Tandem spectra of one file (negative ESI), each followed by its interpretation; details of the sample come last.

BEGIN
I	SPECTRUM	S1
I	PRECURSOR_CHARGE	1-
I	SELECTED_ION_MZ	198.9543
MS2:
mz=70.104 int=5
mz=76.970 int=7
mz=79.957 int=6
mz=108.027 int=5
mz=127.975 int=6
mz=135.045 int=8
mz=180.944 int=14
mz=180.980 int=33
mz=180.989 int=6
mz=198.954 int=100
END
Likely inorganic or metal-containing ion. Elutes at 621 s. Energy setting: 77.

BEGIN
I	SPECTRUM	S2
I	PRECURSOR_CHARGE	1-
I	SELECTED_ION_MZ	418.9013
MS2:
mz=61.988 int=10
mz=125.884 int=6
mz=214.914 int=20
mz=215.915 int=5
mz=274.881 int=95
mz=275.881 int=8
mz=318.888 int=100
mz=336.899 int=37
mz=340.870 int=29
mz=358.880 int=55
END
Likely inorganic or metal-containing ion. Elutes at 620 s. Energy setting: 77.

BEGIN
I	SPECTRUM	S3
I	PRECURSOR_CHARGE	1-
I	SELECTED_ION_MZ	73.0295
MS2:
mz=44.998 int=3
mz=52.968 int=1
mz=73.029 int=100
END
The ion is C3H5O2-. This scan alone may not settle the call. Elutes at 620 s. Energy setting: 77.
Ranked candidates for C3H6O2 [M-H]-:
propionate, CCC(=O)O: 0.26
Hydroxyacetone, CC(=O)CO: 0.03
not listed: 0.71
Peaks:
73.029: C3H5O2- precursor
44.998: CHO2- (loss of C2H4)

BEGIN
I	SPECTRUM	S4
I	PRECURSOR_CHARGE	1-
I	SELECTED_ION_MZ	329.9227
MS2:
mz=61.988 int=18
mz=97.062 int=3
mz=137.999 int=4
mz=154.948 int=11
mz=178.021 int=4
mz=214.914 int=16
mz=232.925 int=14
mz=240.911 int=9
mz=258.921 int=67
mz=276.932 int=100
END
Likely inorganic or metal-containing ion. The spectrum may be mixed. Elutes at 629 s. Energy setting: 77.

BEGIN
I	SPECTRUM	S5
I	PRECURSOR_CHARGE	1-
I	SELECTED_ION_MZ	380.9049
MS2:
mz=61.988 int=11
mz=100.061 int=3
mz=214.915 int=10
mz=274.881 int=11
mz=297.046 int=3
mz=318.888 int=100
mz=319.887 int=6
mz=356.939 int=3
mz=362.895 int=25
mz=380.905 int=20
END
Likely inorganic or metal-containing ion. Elutes at 622 s. Energy setting: 77.

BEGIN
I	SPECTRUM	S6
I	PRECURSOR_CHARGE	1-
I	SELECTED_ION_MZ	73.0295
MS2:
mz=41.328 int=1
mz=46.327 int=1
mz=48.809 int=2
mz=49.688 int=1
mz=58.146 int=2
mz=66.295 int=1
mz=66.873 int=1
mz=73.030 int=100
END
The ion is C3H5O2-. This scan alone may not settle the call. Elutes at 625 s. Energy setting: 77.

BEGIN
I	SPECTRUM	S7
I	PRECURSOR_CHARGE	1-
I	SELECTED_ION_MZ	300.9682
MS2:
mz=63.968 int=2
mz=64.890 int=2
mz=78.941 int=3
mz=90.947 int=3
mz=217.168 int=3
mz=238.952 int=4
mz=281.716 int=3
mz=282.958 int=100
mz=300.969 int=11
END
Likely inorganic or metal-containing ion. Elutes at 623 s. Energy setting: 77.

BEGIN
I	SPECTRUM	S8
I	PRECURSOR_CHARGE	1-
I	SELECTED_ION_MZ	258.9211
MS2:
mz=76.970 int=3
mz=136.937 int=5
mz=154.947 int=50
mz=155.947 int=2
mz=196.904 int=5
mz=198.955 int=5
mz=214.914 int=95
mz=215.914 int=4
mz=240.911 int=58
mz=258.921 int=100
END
Likely inorganic or metal-containing ion. Elutes at 618 s. Energy setting: 77.

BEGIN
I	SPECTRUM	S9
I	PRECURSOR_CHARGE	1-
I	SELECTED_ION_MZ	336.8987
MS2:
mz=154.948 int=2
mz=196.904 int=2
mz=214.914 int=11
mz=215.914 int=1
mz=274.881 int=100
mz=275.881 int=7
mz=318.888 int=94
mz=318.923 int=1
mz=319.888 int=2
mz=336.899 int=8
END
Likely inorganic or metal-containing ion. Elutes at 624 s. Energy setting: 77.

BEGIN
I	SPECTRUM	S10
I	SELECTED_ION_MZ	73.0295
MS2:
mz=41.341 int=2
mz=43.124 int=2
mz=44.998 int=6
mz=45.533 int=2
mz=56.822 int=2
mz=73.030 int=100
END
The ion is C3H5O2-. This scan alone may not settle the call. Elutes at 630 s. Energy setting: 77.

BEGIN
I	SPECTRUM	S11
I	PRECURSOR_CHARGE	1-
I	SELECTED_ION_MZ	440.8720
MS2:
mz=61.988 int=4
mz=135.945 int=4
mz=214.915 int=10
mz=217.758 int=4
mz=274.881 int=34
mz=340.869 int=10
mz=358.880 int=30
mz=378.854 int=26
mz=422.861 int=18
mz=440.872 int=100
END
Likely inorganic or metal-containing ion. Elutes at 618 s. Energy setting: 77.

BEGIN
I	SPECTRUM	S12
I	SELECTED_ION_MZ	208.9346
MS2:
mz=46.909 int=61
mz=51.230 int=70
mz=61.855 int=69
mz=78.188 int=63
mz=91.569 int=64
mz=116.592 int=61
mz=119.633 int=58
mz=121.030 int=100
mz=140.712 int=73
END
Likely inorganic or metal-containing ion. This scan alone may not settle the call. Elutes at 624 s. Energy setting: 77.

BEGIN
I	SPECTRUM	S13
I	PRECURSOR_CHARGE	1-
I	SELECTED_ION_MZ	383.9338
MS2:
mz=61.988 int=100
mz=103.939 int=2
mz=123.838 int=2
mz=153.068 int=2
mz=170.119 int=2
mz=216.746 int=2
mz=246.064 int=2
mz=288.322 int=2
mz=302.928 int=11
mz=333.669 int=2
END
Formula candidates: C9H6NO12S2- (score 0.17, explains 56%). Elutes at 627 s. Energy setting: 77.

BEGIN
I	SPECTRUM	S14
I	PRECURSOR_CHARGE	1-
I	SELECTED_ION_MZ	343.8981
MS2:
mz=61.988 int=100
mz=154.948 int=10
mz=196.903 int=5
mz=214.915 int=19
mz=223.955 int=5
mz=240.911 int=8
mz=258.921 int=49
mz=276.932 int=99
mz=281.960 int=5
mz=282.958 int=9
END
Likely inorganic or metal-containing ion. Elutes at 624 s. Energy setting: 77.

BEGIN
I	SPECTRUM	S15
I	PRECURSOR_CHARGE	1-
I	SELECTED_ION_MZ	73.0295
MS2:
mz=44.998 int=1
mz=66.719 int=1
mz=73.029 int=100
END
The ion is C3H5O2-. This scan alone may not settle the call. Elutes at 615 s. Energy setting: 77.
Ranked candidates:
propionate, CCC(=O)O as [M-H]-: 0.11
Hydroxyacetone, CC(=O)CO as [M-H]-: 0.05
Methyl acetate, COC(C)=O as [M-H]-: 0.03
Glycerol, OCC(O)CO as [M-H-H2O]-: 0.03
not listed: 0.78
Peaks:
73.029: C3H5O2- precursor
44.998: CHO2- (loss of C2H4)

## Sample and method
Organism or sample type: Mus musculus
Instrument: Thermo orbitrap exploris 240
Treatment: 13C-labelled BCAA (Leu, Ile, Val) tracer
Time: 2 h
Material: differentiated brown adipocytes
Genotype: control (empty vector)
Sample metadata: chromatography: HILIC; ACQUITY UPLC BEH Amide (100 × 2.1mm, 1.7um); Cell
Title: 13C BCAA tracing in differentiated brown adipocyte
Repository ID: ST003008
